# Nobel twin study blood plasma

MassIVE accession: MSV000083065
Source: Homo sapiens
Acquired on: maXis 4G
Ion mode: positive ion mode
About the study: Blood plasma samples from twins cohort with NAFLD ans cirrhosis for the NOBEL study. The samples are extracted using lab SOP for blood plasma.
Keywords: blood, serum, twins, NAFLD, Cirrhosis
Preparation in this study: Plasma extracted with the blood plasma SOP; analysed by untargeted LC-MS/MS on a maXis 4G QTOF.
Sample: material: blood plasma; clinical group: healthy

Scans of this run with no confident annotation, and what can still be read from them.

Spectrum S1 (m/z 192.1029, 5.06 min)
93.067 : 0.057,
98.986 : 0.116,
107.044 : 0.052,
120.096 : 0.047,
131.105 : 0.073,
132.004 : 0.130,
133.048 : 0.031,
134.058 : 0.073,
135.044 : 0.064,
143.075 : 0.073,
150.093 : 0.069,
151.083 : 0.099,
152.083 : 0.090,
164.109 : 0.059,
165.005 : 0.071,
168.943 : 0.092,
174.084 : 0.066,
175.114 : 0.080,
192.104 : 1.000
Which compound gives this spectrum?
Neutral losses: CO to 164.109, C2H2O to 150.093.

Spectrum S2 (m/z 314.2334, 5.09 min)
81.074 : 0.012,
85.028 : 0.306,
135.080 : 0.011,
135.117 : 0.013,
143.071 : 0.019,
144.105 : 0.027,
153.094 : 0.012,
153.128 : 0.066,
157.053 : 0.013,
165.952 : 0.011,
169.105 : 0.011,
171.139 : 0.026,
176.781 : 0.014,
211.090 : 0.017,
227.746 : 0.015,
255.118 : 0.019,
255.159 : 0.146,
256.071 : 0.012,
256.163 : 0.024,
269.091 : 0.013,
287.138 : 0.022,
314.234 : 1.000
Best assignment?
The ion is C17H32NO4+. This scan alone may not settle the call. (p = 0.97).
Peak formulas, by exact mass: 314.234 = C17H32NO4+ precursor; 255.159 = C14H23O4+; 153.128 = C10H17O+; 143.071 = C7H11O3+; 135.117 = C10H15+; 85.028 = C4H5O2+

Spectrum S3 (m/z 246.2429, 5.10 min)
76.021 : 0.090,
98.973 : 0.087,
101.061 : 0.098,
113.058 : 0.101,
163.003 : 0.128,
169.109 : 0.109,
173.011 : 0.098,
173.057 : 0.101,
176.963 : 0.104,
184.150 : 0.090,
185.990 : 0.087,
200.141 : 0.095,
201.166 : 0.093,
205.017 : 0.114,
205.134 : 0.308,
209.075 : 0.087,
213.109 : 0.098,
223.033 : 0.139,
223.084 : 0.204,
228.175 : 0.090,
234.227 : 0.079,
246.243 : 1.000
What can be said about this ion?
Best ion formula, uncertain: C14H32NO2+. Much of the strong signal is not assigned to this ion.

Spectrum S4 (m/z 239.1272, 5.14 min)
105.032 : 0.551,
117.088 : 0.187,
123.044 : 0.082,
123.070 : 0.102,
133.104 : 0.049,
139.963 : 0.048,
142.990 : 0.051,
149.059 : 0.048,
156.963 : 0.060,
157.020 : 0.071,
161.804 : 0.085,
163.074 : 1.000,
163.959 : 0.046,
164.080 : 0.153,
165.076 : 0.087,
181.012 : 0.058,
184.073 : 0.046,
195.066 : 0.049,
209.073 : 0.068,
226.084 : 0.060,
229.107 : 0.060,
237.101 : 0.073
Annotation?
The ion is C13H19O4+. This scan alone may not settle the call.

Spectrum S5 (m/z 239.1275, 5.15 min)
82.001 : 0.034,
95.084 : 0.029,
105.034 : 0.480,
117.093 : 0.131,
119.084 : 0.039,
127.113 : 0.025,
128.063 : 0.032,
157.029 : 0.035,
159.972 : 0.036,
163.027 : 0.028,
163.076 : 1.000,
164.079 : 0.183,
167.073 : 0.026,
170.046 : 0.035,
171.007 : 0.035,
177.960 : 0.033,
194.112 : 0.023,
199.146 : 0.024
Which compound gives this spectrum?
Ion C13H19O4+, likely [M+H]+ of C13H18O4; structure open. This scan alone may not settle the call. (p = 0.93).
Peak formulas, by exact mass: 163.076 = C10H11O2+; 105.034 = C7H5O+
Candidates for C13H18O4 [M+H]+, with the chance of each: 17% 1-(2-hydroxypropoxy)propan-2-yl benzoate, CC(O)COCC(C)OC(=O)c1ccccc1; 8% 1-(1-hydroxypropan-2-yloxy)propan-2-yl benzoate, CC(CO)OCC(C)OC(=O)c1ccccc1; 8% 2-(2-hydroxypropoxy)propyl benzoate, CC(O)COC(C)COC(=O)c1ccccc1; 5% 3-(3-hydroxypropoxy)propyl benzoate, O=C(OCCCOCCCO)c1ccccc1; 4% 2-(1-hydroxypropan-2-yloxy)propyl benzoate, CC(CO)OC(C)COC(=O)c1ccccc1; 58% other

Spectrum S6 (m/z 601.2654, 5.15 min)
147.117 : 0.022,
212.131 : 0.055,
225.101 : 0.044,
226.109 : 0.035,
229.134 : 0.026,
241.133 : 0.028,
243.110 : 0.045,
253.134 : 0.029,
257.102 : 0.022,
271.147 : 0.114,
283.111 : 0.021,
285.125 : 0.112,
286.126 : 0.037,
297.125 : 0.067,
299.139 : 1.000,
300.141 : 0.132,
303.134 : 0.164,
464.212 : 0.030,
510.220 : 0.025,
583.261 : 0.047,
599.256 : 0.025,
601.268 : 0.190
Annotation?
Ion C33H37N4O7+, likely [M+H]+ of C33H36N4O7; structure open. (p = 0.90).
Peak formulas, by exact mass: 601.268 = C33H37N4O7+ precursor; 303.134 = C16H19N2O4+; 299.139 = C17H19N2O3+; 243.110 = C9H15N4O4+

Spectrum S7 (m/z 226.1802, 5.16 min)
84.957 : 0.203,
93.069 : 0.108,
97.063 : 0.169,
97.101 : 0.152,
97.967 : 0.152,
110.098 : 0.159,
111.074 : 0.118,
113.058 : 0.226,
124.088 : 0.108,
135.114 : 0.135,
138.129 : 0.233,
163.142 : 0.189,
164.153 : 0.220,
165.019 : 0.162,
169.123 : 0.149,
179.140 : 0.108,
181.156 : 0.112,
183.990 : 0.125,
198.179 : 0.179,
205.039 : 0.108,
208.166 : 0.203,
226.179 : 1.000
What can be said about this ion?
Best ion formula, uncertain: C13H24NO2+.

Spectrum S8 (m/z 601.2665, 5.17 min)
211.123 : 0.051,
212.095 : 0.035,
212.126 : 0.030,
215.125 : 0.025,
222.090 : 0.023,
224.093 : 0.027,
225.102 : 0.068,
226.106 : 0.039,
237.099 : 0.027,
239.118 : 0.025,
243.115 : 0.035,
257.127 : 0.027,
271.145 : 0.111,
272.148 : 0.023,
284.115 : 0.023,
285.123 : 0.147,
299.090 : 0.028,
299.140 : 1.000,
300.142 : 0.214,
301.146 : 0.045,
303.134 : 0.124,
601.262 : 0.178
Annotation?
The ion is C33H37N4O7+.
